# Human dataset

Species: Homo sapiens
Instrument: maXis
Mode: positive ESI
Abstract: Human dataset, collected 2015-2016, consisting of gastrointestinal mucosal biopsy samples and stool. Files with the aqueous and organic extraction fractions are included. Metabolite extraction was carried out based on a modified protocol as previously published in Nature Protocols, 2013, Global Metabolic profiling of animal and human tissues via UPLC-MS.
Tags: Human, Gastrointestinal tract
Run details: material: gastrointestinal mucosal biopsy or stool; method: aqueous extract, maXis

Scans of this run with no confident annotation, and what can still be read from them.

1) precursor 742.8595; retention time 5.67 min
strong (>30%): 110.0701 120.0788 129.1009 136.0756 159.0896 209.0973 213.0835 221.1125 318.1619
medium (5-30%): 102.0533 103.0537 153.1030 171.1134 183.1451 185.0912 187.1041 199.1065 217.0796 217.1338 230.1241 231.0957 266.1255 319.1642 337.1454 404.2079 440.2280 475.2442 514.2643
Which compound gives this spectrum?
Fragments with one fitting formula: 153.1030 C8H13N2O+, 103.0537 C8H7+.

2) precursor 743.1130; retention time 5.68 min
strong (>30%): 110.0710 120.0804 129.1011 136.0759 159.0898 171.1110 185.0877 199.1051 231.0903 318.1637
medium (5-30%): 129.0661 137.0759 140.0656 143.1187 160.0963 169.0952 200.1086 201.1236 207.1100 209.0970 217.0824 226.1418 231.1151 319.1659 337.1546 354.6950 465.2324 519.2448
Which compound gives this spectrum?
Fragments with one fitting formula: 143.1187 C7H15N2O+, 136.0759 C8H10NO+, 129.0661 C5H9N2O2+, 110.0710 C5H8N3+.

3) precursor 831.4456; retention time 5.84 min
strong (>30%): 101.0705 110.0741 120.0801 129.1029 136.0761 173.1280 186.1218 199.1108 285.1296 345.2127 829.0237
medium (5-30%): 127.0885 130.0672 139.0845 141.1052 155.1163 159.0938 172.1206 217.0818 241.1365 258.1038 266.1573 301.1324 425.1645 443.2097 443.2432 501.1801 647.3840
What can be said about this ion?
Fragments with one fitting formula: 136.0761 C8H10NO+, 101.0705 C4H9N2O+.

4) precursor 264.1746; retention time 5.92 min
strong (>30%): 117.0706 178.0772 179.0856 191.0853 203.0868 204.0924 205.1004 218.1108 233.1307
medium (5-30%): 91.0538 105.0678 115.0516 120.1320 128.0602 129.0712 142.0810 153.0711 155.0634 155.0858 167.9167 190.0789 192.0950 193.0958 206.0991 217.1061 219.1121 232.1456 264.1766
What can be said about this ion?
The ion is C19H22N+.

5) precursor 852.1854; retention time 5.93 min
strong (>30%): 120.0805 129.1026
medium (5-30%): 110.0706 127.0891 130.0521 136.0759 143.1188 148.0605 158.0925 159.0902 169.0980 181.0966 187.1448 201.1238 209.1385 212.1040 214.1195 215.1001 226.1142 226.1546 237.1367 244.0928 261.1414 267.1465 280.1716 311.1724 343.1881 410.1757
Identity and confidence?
Fragments with one fitting formula: 158.0925 C6H12N3O2+, 143.1188 C7H15N2O+, 136.0759 C8H10NO+, 110.0706 C5H8N3+.

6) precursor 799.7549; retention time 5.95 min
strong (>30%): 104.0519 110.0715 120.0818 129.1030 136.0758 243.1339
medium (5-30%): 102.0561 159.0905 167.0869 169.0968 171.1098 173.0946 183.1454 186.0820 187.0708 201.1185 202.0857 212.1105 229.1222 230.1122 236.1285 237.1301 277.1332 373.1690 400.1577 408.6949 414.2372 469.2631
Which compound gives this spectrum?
Fragments with one fitting formula: 136.0758 C8H10NO+.

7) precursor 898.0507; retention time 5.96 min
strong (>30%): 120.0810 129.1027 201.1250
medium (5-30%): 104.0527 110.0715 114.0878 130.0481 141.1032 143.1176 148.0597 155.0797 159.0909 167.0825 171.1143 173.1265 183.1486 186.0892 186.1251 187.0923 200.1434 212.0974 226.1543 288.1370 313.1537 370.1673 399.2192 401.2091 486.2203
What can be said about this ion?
Fragments with one fitting formula: 159.0909 C10H11N2+, 141.1032 C7H13N2O+.

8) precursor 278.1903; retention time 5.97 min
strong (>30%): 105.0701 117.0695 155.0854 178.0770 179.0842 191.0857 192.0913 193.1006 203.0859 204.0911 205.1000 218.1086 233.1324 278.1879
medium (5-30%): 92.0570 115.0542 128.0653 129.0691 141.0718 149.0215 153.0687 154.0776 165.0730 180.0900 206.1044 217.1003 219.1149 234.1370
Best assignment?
Losses from the precursor: C2H7N to 233.1324. Formula candidates: C20H24N+ (score 0.91, explains 54%). The first would be C20H23N as [M+H]+. Under C20H24N+: fragment formulas: 233.1324 C18H17+, 193.1006 C15H13+, 191.0857 C15H11+, 155.0854 C12H11+, 129.0691 C10H9+, 117.0695 C9H9+, 115.0542 C9H7+, 105.0701 C8H9+.

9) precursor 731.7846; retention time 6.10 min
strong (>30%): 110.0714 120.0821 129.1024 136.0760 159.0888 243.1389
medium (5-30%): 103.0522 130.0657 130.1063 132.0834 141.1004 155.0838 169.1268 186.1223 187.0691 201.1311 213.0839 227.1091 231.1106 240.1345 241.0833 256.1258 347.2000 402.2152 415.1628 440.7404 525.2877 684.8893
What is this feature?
Fragments with one fitting formula: 136.0760 C8H10NO+, 130.0657 C9H8N+, 110.0714 C5H8N3+.

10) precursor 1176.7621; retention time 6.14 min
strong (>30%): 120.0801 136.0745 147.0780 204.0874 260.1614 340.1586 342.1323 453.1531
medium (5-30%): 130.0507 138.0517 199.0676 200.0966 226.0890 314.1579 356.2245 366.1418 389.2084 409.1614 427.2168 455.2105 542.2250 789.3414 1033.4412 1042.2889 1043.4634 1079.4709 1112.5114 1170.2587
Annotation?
Fragments with one fitting formula: 130.0507 C5H8NO3+.

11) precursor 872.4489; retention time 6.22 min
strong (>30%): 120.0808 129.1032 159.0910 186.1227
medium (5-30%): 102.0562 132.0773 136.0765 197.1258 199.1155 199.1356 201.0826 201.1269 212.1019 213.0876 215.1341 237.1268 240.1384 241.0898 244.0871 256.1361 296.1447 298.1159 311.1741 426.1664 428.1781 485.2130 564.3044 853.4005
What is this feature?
Fragments with one fitting formula: 159.0910 C10H11N2+, 136.0765 C8H10NO+.

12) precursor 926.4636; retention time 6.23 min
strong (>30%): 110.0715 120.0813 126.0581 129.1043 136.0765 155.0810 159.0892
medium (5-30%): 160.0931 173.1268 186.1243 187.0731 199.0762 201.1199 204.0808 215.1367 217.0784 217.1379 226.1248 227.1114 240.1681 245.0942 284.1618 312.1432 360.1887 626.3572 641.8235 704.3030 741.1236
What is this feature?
Fragments with one fitting formula: 136.0765 C8H10NO+.

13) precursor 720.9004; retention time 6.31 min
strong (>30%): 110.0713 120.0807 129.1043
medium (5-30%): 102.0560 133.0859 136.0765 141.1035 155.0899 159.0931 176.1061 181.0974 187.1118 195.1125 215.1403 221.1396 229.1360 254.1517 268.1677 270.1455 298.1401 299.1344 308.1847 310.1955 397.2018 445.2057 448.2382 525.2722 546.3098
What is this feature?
Fragments with one fitting formula: 136.0765 C8H10NO+, 110.0713 C5H8N3+.

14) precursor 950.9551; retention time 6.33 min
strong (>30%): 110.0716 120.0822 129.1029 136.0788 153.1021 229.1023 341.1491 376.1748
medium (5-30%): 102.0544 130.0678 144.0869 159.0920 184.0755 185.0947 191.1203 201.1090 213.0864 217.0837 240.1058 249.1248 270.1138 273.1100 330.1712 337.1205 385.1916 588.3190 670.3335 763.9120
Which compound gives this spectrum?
Fragments with one fitting formula: 159.0920 C10H11N2+, 102.0544 C4H8NO2+.

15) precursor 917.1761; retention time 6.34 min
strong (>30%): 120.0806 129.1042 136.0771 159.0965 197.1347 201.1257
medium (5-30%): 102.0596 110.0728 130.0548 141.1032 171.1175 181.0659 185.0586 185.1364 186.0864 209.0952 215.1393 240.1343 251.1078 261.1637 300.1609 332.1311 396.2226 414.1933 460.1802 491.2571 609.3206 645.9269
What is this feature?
Fragments with one fitting formula: 171.1175 C13H15+, 141.1032 C7H13N2O+.

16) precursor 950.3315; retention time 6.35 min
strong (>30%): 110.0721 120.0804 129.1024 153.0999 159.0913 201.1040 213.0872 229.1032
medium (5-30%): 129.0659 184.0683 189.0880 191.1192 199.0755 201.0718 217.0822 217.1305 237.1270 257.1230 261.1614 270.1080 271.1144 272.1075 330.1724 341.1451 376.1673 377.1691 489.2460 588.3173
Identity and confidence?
Fragments with one fitting formula: 159.0913 C10H11N2+, 129.0659 C5H9N2O2+.

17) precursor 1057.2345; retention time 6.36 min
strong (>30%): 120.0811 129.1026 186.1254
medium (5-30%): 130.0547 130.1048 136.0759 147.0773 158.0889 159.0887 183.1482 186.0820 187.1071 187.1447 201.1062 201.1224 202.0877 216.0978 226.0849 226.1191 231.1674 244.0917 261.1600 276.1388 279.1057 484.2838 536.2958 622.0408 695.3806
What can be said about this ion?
Fragments with one fitting formula: 136.0759 C8H10NO+.

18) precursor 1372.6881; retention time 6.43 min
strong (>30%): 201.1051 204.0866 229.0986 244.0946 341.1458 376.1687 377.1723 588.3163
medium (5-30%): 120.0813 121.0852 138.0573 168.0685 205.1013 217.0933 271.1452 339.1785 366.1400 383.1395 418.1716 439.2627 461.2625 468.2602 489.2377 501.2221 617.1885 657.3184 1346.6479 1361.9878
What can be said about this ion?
Fragments with one fitting formula: 121.0852 C5H13O3+.

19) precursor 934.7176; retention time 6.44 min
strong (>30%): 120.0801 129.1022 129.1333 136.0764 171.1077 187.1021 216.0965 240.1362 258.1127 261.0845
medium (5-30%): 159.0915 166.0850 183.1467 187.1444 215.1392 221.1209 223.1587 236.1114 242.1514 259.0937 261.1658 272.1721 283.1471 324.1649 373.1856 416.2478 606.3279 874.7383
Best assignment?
Fragments with one fitting formula: 159.0915 C10H11N2+, 136.0764 C8H10NO+.
